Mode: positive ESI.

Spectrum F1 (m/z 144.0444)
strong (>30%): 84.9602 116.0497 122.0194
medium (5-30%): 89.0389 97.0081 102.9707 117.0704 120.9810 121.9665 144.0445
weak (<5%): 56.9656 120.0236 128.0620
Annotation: Tentative composition C9H6NO+. A better scan would help confirm this. Much of the strong signal is not assigned to this ion. Elutes at 183 s.

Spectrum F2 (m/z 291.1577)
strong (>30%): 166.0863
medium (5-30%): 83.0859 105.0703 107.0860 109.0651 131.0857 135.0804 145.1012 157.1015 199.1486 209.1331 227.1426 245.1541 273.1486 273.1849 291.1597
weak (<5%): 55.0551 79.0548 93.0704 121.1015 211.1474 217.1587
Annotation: Tentative composition C17H23O4+. Elutes at 183 s.

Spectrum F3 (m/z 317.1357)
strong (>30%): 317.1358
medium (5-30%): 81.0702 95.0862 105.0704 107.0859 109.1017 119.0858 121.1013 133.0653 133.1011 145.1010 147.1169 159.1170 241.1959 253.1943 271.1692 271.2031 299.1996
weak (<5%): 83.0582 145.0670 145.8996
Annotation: Tentative composition C16H22NaO5+. Elutes at 183 s.
Fragment ions: 317.1358 = precursor | 159.1170 = C12H15+ | 147.1169 = C11H15+ | 145.1010 = C11H13+ | 133.1011 = C10H13+ | 133.0653 = C9H9O+ | 121.1013 = C9H13+ | 119.0858 = C9H11+ | 109.1017 = C8H13+ | 107.0859 = C8H11+ | 105.0704 = C8H9+ | 95.0862 = C7H11+ | 81.0702 = C6H9+

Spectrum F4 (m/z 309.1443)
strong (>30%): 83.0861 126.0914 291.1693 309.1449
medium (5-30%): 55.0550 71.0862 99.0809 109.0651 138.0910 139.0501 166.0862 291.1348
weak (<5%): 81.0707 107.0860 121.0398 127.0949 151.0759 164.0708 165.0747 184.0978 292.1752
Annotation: Ion C15H21N2O5+, likely [M+H]+ of C15H20N2O5; structure open. A better scan would help confirm this. Elutes at 185 s.
Fragment ions: 309.1449 = precursor | 291.1348 = C15H19N2O4+ loss of H2O | 166.0862 = C9H12NO2+ | 151.0759 = C9H11O2+ | 139.0501 = C6H7N2O2+ | 138.0910 = C8H12NO+ | 126.0914 = C7H12NO+ | 109.0651 = C7H9O+ | 99.0809 = C6H11O+ | 83.0861 = C6H11+ | 71.0862 = C5H11+ | 55.0550 = C4H7+

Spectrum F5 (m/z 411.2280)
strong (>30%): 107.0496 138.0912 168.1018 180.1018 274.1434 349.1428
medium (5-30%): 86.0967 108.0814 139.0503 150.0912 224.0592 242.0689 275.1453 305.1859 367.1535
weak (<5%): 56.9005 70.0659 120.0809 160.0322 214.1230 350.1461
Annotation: Ion C24H31N2O4+, likely [M+H]+ of C24H30N2O4; structure open. A better scan would help confirm this. Elutes at 187 s.
Fragment ions: 305.1859 = C17H25N2O3+ | 274.1434 = C16H20NO3+ | 224.0592 = C13H8N2O2+• | 180.1018 = C10H14NO2+ | 168.1018 = C9H14NO2+ | 150.0912 = C9H12NO+ | 139.0503 = C6H7N2O2+ | 138.0912 = C8H12NO+ | 108.0814 = C7H10N+ | 107.0496 = C7H7O+ | 86.0967 = C5H12N+

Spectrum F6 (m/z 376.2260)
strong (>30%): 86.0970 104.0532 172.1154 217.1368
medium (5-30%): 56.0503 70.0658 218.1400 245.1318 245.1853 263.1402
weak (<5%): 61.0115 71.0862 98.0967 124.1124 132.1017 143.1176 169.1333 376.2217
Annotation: Ion C17H34N3O4S+, likely [M+H]+ of C17H33N3O4S; structure open. A better scan would help confirm this. Elutes at 187 s.
Fragment ions: 245.1853 = C12H25N2O3+ | 245.1318 = C11H21N2O2S+ | 217.1368 = C10H21N2OS+ | 172.1154 = C9H18NS+ | 169.1333 = C9H17N2O+ | 132.1017 = C6H14NO2+ | 104.0532 = C4H10NS+ | 86.0970 = C5H12N+ | 70.0658 = C4H8N+ | 56.0503 = C3H6N+

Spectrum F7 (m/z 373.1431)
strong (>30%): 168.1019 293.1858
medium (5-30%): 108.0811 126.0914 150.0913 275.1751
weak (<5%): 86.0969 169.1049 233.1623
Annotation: Tentative formulas, best first: C16H25N2O6S+ 0.22. Mass differences fit SO3 to 293.1858. Small ions: 126.0914 C7H12NO+, 108.0811 C7H10N+. Elutes at 188 s.

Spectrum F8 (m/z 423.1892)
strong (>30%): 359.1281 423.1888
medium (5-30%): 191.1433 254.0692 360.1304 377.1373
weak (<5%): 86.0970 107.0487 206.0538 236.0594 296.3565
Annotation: Ion C22H28N2NaO5+, likely [M+Na]+ of C22H28N2O5; structure open. Another ion of the same compound would help confirm this. Elutes at 188 s.
Fragment ions: 423.1888 = precursor | 377.1373 = C21H22NaO5+ loss of CH6N2 | 254.0692 = C14H10N2O3+• | 191.1433 = C13H19O+ | 107.0487 = C7H7O+ | 86.0970 = C5H12N+

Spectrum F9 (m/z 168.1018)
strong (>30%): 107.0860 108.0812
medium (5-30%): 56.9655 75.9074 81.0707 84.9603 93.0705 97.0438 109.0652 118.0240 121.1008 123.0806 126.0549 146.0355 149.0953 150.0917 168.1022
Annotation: Ion C9H14NO2+, likely [M+H]+ of C9H13NO2; structure open. Elutes at 188 s.
Fragment ions: 168.1022 = precursor | 150.0917 = C9H12NO+ loss of H2O | 126.0549 = C6H8NO2+ loss of C3H6 | 123.0806 = C8H11O+ loss of CH3NO | 109.0652 = C7H9O+ loss of C2H5NO | 108.0812 = C7H10N+ loss of C2H4O2 | 107.0860 = C8H11+ loss of CH3NO2 | 93.0705 = C7H9+ loss of C2H5NO2 | 81.0707 = C6H9+ loss of C3H5NO2

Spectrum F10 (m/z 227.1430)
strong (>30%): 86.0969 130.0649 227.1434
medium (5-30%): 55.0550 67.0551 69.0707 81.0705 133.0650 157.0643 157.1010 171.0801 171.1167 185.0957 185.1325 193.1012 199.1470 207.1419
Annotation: Mass differences fit C3H6 to 185.0957, C4H8 to 171.0801. Small ions: 171.1167 C13H15+, 157.1010 C12H13+, 81.0705 C6H9+, 69.0707 C5H9+, 55.0550 C4H7+. Elutes at 189 s.

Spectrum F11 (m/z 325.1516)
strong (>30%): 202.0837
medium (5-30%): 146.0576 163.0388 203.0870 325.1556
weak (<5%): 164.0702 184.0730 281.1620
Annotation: Ion C17H22N2NaO3+, likely [M+Na]+ of C17H22N2O3; structure open. Elutes at 189 s.
Fragment ions: 325.1556 = precursor | 202.0837 = C10H13NNaO2+ | 163.0388 = C9H7O3+ | 146.0576 = C7H9NNaO+

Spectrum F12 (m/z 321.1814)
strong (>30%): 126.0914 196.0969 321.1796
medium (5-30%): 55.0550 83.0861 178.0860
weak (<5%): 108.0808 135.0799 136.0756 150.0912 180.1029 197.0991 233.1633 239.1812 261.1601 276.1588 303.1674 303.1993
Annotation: Tentative composition C17H25N2O4+. Elutes at 189 s.
Fragment ions: 321.1796 = precursor | 196.0969 = C10H14NO3+ | 178.0860 = C10H12NO2+ | 150.0912 = C9H12NO+ | 126.0914 = C7H12NO+ | 108.0808 = C7H10N+ | 83.0861 = C6H11+ | 55.0550 = C4H7+

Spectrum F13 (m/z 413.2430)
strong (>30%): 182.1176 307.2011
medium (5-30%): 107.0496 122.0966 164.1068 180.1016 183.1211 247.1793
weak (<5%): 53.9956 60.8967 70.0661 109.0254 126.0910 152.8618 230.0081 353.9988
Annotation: Tentative composition C24H33N2O4+. Elutes at 190 s.
Fragment ions: 307.2011 = C17H27N2O3+ | 182.1176 = C10H16NO2+ | 180.1016 = C10H14NO2+ | 164.1068 = C10H14NO+ | 122.0966 = C8H12N+ | 107.0496 = C7H7O+

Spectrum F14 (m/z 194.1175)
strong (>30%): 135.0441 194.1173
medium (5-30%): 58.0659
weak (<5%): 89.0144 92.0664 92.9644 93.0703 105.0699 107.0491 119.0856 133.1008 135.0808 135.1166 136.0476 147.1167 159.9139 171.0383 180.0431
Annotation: [M]+ of C11H16NO2; best candidate, uncertain: (4-carboxyphenyl)methyl-trimethylazanium, C[N+](C)(C)Cc1ccc(C(=O)O)cc1. Elutes at 191 s.
Possible structures for C11H16NO2 [M]+ (probability): 54% (4-carboxyphenyl)methyl-trimethylazanium, C[N+](C)(C)Cc1ccc(C(=O)O)cc1 | 6% (3-carboxyphenyl)methyl-trimethylazanium, C[N+](C)(C)Cc1cccc(C(=O)O)c1 | 40% none of these
Fragment ions: 194.1173 = precursor | 135.1166 = C10H15+ loss of CHNO2 | 135.0441 = C8H7O2+ loss of C3H9N | 133.1008 = C10H13+ loss of CH3NO2 | 119.0856 = C9H11+ loss of C2H5NO2 | 107.0491 = C7H7O+ loss of C4H9NO | 105.0699 = C8H9+ loss of C3H7NO2 | 93.0703 = C7H9+ | 58.0659 = C3H8N+

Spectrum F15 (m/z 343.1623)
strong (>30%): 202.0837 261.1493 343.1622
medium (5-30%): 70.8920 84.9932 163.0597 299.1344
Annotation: Tentative composition C17H24N2NaO4+. Elutes at 192 s.
Fragment ions: 343.1622 = precursor | 261.1493 = C16H21O3+ loss of CH3N2NaO | 202.0837 = C10H13NNaO2+ | 84.9932 = C4NNa+•

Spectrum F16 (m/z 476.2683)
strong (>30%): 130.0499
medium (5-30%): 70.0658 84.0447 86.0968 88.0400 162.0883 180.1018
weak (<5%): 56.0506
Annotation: Tentative formulas, best first: C23H42NO7S+ 0.32. Small ions: 130.0499 C5H8NO3+, 88.0400 C3H6NO2+, 86.0968 C5H12N+, 84.0447 C4H6NO+, 70.0658 C4H8N+. Commonly read as 84.0447 (glutamate or glutamine fragment), though other structures fit. Elutes at 192 s.

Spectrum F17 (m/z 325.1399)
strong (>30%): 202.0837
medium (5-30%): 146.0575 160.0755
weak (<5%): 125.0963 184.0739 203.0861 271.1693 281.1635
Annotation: Tentative formulas, best first: C15H21N2O6+ 0.15. Elutes at 193 s.

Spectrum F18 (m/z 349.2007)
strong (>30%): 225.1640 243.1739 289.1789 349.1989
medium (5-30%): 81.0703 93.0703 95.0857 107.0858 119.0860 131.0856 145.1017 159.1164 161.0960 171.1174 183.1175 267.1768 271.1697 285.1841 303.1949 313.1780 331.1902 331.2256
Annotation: Mass differences fit H2O to 331.1902, CH2O2 to 303.1949, CH2O2 + H2O to 285.1841. Small ions: 171.1174 C13H15+, 159.1164 C12H15+, 145.1017 C11H13+, 131.0856 C10H11+, 119.0860 C9H11+, 107.0858 C8H11+, 95.0857 C7H11+, 93.0703 C7H9+, 81.0703 C6H9+. Elutes at 194 s.

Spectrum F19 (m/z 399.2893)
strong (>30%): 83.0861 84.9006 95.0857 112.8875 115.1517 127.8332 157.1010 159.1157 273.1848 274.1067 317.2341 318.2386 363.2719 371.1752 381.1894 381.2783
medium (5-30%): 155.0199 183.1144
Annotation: Ion formula C26H39O3+; adduct and structure open. Elutes at 194 s.

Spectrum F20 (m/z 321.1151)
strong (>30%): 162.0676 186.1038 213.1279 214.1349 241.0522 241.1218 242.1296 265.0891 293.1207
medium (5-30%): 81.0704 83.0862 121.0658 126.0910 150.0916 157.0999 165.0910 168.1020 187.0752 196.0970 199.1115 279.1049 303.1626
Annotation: Mass differences fit CO to 293.1207, C2H2O to 279.1049. Small ions: 83.0862 C6H11+, 81.0704 C6H9+. Elutes at 195 s.

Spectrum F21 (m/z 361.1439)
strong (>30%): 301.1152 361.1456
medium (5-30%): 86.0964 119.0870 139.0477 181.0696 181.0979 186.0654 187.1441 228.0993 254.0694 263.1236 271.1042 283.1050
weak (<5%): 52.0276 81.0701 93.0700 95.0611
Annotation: Small ions: 95.0611 C5H7N2+, 93.0700 C7H9+, 86.0964 C5H12N+, 81.0701 C6H9+. Elutes at 197 s.

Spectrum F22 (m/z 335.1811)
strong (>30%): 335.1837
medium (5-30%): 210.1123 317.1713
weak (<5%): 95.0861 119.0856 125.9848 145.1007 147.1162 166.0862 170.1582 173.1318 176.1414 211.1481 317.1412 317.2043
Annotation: Tentative formulas, best first: C14H27N2O7+ 0.94. Top candidate: [M+H]+ of C14H26N2O7. Assuming C14H27N2O7+: assigned ions: 317.1713 C14H25N2O6+, 210.1123 C11H16NO3+, 173.1318 C13H17+, 166.0862 C9H12NO2+, 147.1162 C11H15+, 145.1007 C11H13+, 119.0856 C9H11+, 95.0861 C7H11+. Mass differences fit H2O to 317.1713. Elutes at 198 s.

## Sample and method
Organism or sample type: Rattus norvegicus
Mass spectrometer: Q Exactive
Method: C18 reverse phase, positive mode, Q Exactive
Strain: Sprague Dawley
Extract: methanol-water methanol-water (1:1)
Time: time point 2
Latitude and longitude as deposited: 42.06 N, 87.67 W
Treatment: control diet
Material: feces
Title: ONR Primary - Stool and Plasma
